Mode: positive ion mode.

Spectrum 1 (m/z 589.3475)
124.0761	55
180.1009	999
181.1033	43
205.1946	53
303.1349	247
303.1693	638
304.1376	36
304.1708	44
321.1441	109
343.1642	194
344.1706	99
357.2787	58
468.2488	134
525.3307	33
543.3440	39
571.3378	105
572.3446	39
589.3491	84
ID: Peaks explained: 343.1642 C19H23N2O4+, 303.1693 C17H23N2O3+, 180.1009 C10H14NO2+. Tentative composition C32H49N2O8+. Estimated probability 0.89. Retention 5.4 min.

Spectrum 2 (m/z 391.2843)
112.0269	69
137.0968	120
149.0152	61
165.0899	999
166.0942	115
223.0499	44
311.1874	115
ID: Ranked ion formulas (unconfirmed): C24H39O4+ 0.28. Retention 7.3 min.

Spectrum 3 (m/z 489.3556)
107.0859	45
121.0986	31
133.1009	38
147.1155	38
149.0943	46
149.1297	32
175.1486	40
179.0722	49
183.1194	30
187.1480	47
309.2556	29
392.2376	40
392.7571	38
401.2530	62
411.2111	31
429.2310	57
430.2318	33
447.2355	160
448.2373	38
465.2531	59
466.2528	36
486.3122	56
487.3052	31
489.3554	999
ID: Fragments with one fitting formula: 133.1009 C10H13+, 107.0859 C8H11+. Retention 5.7 min.

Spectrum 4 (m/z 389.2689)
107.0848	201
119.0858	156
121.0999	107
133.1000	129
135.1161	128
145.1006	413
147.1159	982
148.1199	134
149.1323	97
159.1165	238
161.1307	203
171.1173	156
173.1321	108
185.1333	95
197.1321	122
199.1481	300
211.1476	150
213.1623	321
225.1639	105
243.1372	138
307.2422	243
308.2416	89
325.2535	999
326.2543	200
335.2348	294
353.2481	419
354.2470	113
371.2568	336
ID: Precursor loses H2O to 371.2568, 2 H2O to 353.2481. Composition C24H37O4+; not identified further. Likely class: Steroids and steroid derivatives. Estimated probability 1.00. Retention 5.7 min.

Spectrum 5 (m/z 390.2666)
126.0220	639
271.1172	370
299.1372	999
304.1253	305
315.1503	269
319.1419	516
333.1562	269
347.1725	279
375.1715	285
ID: Tentative composition C20H40NO4S+. Much of the strong signal is not assigned to this ion. Retention 5.8 min.

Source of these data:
Organism or sample type: Mus musculus
Acquired on: impact
Preparation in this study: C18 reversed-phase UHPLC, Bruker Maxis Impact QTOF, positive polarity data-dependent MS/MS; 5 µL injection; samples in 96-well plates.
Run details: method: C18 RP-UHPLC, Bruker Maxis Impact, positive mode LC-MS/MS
Keywords: GNPS, Metabolomics, mus musculus
Accession: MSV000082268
